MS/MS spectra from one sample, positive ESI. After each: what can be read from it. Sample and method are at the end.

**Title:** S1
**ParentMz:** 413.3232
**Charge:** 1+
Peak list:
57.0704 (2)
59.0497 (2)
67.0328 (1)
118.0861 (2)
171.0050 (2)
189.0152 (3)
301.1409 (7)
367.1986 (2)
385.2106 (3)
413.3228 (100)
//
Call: Tentative composition C22H46NaO5+. Another ion of the same compound would help confirm this. Elutes at 29.2 min.

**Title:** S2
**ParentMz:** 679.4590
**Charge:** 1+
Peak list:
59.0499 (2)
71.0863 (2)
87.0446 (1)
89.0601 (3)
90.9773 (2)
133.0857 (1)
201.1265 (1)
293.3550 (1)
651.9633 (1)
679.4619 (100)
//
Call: Likely PPG (11), CC(O)COC(C)COC(C)COC(C)COC(C)COC(C)COC(C)COC(C)COC(C)COC(C)COC(C)CO (C33H68O12, [M+Na]+). Likely class: Organooxygen compounds. Another ion of the same compound would help confirm this. Elutes at 29.3 min.
Annotated peaks: 59.0499: C3H7O+; 71.0863: C5H11+; 87.0446: C4H7O2+; 89.0601: C4H9O2+; 133.0857: C6H13O3+; 679.4619: precursor

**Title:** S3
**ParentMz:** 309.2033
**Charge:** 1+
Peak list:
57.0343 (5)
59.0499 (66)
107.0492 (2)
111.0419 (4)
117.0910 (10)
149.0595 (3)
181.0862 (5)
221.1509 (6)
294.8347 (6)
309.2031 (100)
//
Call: [M+Na]+ of C16H30O4; best candidate, uncertain: 2,2,4-Trimethyl-1,3-pentadienol diisobutyrate, CC(C)C(=O)OCC(C)(C)C(OC(=O)C(C)C)C(C)C. Elutes at 29.3 min.
Structure candidates for C16H30O4 [M+Na]+, most likely first: 52% 2,2,4-Trimethyl-1,3-pentadienol diisobutyrate, CC(C)C(=O)OCC(C)(C)C(OC(=O)C(C)C)C(C)C; 48% not listed
Annotated peaks: 57.0343: C3H5O+; 59.0499: C3H7O+; 111.0419: C4H8NaO2+; 117.0910: C6H13O2+; 221.1509: C12H22NaO2+ loss of C4H8O2; 309.2031: precursor

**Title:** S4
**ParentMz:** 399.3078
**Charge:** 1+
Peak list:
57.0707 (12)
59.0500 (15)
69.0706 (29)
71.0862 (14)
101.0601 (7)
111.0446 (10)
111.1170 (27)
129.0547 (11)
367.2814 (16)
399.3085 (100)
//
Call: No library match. No formula scored well. Fragments with one fitting formula: 129.0547 C6H9O3+, 111.1170 C8H15+, 111.0446 C6H7O2+, 101.0601 C5H9O2+, 71.0862 C5H11+, 69.0706 C5H9+. Elutes at 29.3 min.

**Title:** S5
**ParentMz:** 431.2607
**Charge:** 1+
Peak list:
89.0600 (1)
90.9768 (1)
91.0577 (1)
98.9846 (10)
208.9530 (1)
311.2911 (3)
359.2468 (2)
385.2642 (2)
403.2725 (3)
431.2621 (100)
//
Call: Tentative composition C20H40NaO8+. Another ion of the same compound would help confirm this. Elutes at 29.4 min.

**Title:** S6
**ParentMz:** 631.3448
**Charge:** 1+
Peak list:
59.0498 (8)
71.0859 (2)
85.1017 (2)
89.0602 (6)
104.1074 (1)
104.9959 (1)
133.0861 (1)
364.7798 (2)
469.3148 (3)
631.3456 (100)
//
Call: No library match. No formula scored well. Fragments with one fitting formula: 133.0861 C6H13O3+, 104.1074 C5H14NO+, 89.0602 C4H9O2+, 85.1017 C6H13+, 71.0859 C5H11+, 59.0498 C3H7O+. Elutes at 29.4 min.

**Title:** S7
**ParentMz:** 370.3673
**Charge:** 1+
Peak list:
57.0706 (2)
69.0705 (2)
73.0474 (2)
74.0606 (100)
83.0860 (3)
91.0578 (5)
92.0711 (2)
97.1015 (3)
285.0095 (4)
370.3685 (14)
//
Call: C23H48NO2+; most likely C23H47NO2 as [M+H]+. No structure assigned. Elutes at 29.5 min.
Structure candidates for C23H47NO2 [M+H]+, most likely first: 12% 1-hydroxy-2,2,6,6-tetramethyl-4-tetradecoxypiperidine, CCCCCCCCCCCCCCOC1CC(C)(C)N(O)C(C)(C)C1; 88% not listed
Annotated peaks: 74.0606: C3H8NO+; 370.3685: precursor

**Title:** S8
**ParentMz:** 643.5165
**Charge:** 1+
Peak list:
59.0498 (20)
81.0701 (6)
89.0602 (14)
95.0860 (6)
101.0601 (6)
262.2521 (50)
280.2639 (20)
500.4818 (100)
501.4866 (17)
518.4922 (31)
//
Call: Composition C36H72N2O5P+; not identified further. Elutes at 29.5 min.

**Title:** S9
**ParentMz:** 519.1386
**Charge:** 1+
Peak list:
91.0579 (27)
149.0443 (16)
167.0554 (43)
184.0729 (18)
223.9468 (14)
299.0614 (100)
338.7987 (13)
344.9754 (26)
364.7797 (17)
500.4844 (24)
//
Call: Reads as siloxane background ion. Elutes at 29.6 min.

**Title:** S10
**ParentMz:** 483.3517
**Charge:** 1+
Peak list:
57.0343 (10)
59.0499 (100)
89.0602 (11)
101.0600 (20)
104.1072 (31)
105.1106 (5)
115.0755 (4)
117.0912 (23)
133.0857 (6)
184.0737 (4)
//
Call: [M+H]+ of C24H50O9; a weak lead is CC(O)COC(C)COC(C)COC(C)COCC(C)OCC(C)OCC(C)OCC(C)O or something close to it. Likely class: Organooxygen compounds. Elutes at 29.6 min.
Structure candidates for C24H50O9 [M+H]+, most likely first: 30% PPG (8), CC(O)COC(C)COC(C)COC(C)COC(C)COC(C)COC(C)COC(C)CO; 9% CC(O)COC(C)COC(C)COC(C)COCC(C)OCC(C)OCC(C)OCC(C)O; 61% not listed
Annotated peaks: 57.0343: C3H5O+; 59.0499: C3H7O+; 89.0602: C4H9O2+; 101.0600: C5H9O2+; 117.0912: C6H13O2+; 133.0857: C6H13O3+

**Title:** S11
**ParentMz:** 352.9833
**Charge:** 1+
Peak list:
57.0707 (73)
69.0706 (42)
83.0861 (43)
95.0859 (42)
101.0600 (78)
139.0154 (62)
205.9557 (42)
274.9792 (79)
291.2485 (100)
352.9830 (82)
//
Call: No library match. No formula scored well. Fragments with one fitting formula: 101.0600 C5H9O2+, 95.0859 C7H11+, 83.0861 C6H11+, 69.0706 C5H9+. Elutes at 29.6 min.

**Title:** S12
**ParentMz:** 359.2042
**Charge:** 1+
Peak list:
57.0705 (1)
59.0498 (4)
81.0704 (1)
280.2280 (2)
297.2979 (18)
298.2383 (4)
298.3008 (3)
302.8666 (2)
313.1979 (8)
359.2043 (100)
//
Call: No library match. No formula scored well. Fragments with one fitting formula: 81.0704 C6H9+, 59.0498 C3H7O+, 57.0705 C4H9+. Elutes at 29.6 min.

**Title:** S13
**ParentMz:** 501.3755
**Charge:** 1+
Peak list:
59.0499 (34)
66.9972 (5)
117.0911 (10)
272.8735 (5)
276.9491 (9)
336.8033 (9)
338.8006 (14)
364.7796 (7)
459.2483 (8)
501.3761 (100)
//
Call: Tentative composition C26H54NaO7+. Another ion of the same compound would help confirm this. Elutes at 29.6 min.

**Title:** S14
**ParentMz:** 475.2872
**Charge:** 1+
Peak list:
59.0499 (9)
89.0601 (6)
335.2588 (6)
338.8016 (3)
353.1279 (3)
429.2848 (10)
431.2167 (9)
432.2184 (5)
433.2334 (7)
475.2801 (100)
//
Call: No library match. No formula scored well. Fragments with one fitting formula: 89.0601 C4H9O2+. Elutes at 29.7 min.

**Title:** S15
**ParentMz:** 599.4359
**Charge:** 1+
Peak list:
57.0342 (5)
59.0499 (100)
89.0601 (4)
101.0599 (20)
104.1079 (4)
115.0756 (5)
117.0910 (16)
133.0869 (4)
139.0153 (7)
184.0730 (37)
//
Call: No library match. No formula scored well. Fragments with one fitting formula: 117.0910 C6H13O2+, 101.0599 C5H9O2+. Elutes at 29.7 min.

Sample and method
Organism or sample type: Bathymodiolus brooksi
Instrument: Q Exactive
Preparation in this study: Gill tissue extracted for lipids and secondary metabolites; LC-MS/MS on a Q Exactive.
Material: gill tissue
Title: Bathymodiolus comp
